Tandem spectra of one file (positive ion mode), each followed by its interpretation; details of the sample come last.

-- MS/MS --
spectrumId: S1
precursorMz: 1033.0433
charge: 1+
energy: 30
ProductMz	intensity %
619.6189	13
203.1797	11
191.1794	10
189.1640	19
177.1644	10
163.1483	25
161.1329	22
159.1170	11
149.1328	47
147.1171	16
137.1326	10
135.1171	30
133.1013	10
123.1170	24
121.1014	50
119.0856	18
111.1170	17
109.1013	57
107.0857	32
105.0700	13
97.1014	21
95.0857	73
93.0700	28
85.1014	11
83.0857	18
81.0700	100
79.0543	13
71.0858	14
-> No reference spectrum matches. No confident formula. By mass alone: 163.1483 C12H19+, 161.1329 C12H17+, 159.1170 C12H15+, 149.1328 C11H17+, 147.1171 C11H15+, 137.1326 C10H17+, 135.1171 C10H15+, 133.1013 C10H13+, 123.1170 C9H15+, 119.0856 C9H11+, 111.1170 C8H15+, 109.1013 C8H13+, 107.0857 C8H11+, 105.0700 C8H9+, 97.1014 C7H13+, 95.0857 C7H11+, 93.0700 C7H9+, 85.1014 C6H13+, 83.0857 C6H11+, 81.0700 C6H9+, 79.0543 C6H7+, 71.0858 C5H11+. RT 12.4 min.

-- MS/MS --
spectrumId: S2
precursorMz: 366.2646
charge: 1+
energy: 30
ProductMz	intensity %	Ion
88.1123	100	C5H14N+
-> Ion formula probably C21H36NO4+. (p = 0.74). RT 12.4 min.

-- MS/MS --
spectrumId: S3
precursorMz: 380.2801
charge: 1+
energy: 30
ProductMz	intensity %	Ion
219.1699	5
102.1279	100	C6H16N+
85.1014	3
-> Composition C22H38NO4+; not identified further. (p = 0.93). RT 12.4 min.

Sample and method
Organism or sample type: Arabidopsis thaliana
Instrument: Thermo Q Exactive HF hybrid Orbitrap
Run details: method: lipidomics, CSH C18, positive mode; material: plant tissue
Study: Arabidopsis Nit1 knockout metabolomics
